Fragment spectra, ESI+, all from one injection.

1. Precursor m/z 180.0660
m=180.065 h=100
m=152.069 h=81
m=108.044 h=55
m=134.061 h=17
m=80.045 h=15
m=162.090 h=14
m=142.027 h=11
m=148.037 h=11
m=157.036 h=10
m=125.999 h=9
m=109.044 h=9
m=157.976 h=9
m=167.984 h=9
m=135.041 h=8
C9H10NO3+; most likely C9H9NO3 as [M+H]+. No structure assigned. Observed at 2.4 min.

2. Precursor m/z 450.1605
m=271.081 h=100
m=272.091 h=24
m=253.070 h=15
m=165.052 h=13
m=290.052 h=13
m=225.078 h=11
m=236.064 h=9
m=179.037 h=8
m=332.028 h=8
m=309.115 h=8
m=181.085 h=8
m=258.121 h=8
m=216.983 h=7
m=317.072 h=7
Best ion formula, uncertain: C18H28NO12+. This ion alone may not settle the call. Estimated probability 0.78. Observed at 2.4 min.
Peak assignments: m/z 181.085 C10H13O3+; m/z 216.983 C3H5O11+; m/z 225.078 C11H13O5+; m/z 253.070 C12H13O6+; m/z 258.121 C8H20NO8+; m/z 271.081 C12H15O7+; m/z 272.091 C15H14NO4+; m/z 290.052 C10H12NO9+; m/z 317.072 C9H17O12+

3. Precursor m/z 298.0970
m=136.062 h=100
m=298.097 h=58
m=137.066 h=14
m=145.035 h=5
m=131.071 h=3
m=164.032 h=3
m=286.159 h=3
[M+H]+ of C11H15N5O3S; a weak lead is 5'-methylthioadenosine, CSCC1OC(n2cnc3c(N)ncnc32)C(O)C1O or something close to it. This scan alone may not settle the call. Estimated probability 0.55. Observed at 2.5 min.
Peak assignments: m/z 136.062 C5H6N5+
Possible structures for C11H15N5O3S [M+H]+ (probability): 31% 5'-methylthioadenosine, CSCC1OC(n2cnc3c(N)ncnc32)C(O)C1O; 8% CSC1C(O)C(CO)OC1n1cnc2c(N)ncnc21; 3% CC1(n2cnc3c(N)ncnc32)OC(CO)C(O)C1S; 58% other

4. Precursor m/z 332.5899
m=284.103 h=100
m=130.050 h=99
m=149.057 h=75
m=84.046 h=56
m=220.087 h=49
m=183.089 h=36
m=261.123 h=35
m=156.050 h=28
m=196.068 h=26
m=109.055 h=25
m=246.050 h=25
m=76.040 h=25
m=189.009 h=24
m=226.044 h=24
By mass alone: 130.050 C5H8NO3+, 76.040 C2H6NO2+. Observed at 2.6 min.

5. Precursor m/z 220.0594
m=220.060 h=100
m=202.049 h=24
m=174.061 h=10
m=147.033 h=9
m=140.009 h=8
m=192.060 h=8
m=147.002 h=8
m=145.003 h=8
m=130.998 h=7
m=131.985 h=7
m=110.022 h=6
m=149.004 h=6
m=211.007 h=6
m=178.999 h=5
Best ion formula, uncertain: C9H11NNaO4+. This ion alone may not settle the call. Observed at 2.8 min.

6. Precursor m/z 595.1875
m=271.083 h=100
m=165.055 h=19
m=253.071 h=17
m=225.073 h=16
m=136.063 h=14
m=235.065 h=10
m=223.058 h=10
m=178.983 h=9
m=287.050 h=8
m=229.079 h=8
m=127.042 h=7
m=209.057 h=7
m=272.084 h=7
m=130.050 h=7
Best ion formula, uncertain: C24H35O17+. This scan alone may not settle the call. Estimated probability 0.81. Observed at 3.0 min.
Peak assignments: m/z 165.055 C9H9O3+; m/z 178.983 C4H3O8+; m/z 253.071 C12H13O6+; m/z 271.083 C12H15O7+

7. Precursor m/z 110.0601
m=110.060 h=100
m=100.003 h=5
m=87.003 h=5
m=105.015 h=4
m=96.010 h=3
Ion formula C6H8NO+; adduct and structure open. Observed at 3.2 min.

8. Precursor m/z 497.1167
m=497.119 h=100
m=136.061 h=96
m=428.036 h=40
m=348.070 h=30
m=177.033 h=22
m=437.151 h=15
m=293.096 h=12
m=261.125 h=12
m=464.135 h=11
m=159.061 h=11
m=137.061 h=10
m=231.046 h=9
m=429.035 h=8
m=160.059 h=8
Best ion formula, uncertain: C18H22N6O9P+. Estimated probability 0.58. Observed at 3.2 min.
Peak assignments: m/z 137.061 C8H9O2+; m/z 497.119 C18H22N6O9P+ precursor
Possible structures for C18H21N6O9P [M+H]+ (probability): 31% 2-Amino-3-hydroxy-4-methylbenzoyl-AMP, Cc1ccc(C(=O)OP(=O)(O)OCC2OC(n3cnc4c(N)ncnc43)C(O)C2O)c(N)c1O; 69% other

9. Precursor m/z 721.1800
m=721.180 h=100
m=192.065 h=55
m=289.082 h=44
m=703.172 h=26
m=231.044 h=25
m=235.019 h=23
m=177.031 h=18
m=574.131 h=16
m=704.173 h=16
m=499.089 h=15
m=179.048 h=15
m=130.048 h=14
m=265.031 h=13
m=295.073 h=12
Mass differences fit H2O to 703.172. Observed at 3.2 min.

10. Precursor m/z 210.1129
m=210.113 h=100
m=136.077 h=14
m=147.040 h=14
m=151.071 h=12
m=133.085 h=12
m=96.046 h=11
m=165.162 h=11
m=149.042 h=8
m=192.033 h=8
C11H16NO3+; most likely C11H15NO3 as [M+H]+. No structure assigned. Observed at 3.2 min.

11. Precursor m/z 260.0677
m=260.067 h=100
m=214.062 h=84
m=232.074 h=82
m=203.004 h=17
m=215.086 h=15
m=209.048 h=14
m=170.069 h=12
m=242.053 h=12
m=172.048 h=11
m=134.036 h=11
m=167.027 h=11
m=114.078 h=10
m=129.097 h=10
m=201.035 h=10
Mass differences fit CO to 232.074, CH2O2 to 214.062. Observed at 3.2 min.

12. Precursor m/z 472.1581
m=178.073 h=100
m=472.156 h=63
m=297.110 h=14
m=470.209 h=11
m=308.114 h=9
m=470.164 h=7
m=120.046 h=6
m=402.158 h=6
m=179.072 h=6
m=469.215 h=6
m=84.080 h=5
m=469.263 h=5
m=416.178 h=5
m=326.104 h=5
C20H22N7O7+; most likely C20H21N7O7 as [M+H]+. No structure assigned. Likely class: Carboxylic acids and derivatives. Estimated probability 0.78. Observed at 3.3 min.
Peak assignments: m/z 84.080 C5H10N+; m/z 178.073 C7H8N5O+; m/z 179.072 C10H11O3+; m/z 472.156 C20H22N7O7+ precursor
Possible structures for C20H21N7O7 [M+H]+ (probability): 47% 10-Formyldihydrofolate, Nc1nc2c(c(=O)[nH]1)N=C(CN(C=O)c1ccc(C(=O)NC(CCC(=O)O)C(=O)O)cc1)CN2; 53% other

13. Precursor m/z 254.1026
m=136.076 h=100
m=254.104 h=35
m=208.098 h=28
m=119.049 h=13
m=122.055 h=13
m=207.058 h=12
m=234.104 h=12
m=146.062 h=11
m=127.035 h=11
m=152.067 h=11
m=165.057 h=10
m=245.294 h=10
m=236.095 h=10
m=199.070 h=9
[M+H]+ of C12H15NO5; a weak lead is N-Lactoyl-tyrosine (N-Lac-Tyr), CC(O)C(=O)NC(Cc1ccc(O)cc1)C(=O)O or something close to it. Likely class: Carboxylic acids and derivatives. Estimated probability 0.58. Observed at 3.3 min.
Peak assignments: m/z 119.049 C8H7O+; m/z 136.076 C8H10NO+; m/z 208.098 C11H14NO3+; m/z 254.104 C12H16NO5+ precursor
Possible structures for C12H15NO5 [M+H]+ (probability): 32% N-Lactoyl-tyrosine (N-Lac-Tyr), CC(O)C(=O)NC(Cc1ccc(O)cc1)C(=O)O; 7% COCC(=O)NC(Cc1ccc(O)cc1)C(=O)O; 5% 3-hydroxypropionyl tyrosine, O=C(CCO)NC(Cc1ccc(O)cc1)C(=O)O; 56% other

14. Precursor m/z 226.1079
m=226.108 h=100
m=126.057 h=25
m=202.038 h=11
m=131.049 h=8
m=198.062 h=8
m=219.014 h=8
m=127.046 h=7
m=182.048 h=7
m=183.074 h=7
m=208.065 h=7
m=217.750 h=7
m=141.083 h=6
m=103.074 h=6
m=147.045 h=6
Best ion formula, uncertain: C11H16NO4+. This scan alone may not settle the call. Observed at 3.3 min.

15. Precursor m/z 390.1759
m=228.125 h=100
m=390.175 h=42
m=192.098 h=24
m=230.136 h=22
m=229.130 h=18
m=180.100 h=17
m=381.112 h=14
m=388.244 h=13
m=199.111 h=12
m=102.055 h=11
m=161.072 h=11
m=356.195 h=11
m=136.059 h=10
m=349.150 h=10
Mass differences fit C6H10O5 to 228.125. By mass alone: 102.055 C4H8NO2+. Observed at 3.3 min.

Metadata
Sample origin: Mus musculus
MS platform: Bruker impact HD (Q-TOF)
This injection: material: maternal liver; time: embryonic day 17.5
Dataset: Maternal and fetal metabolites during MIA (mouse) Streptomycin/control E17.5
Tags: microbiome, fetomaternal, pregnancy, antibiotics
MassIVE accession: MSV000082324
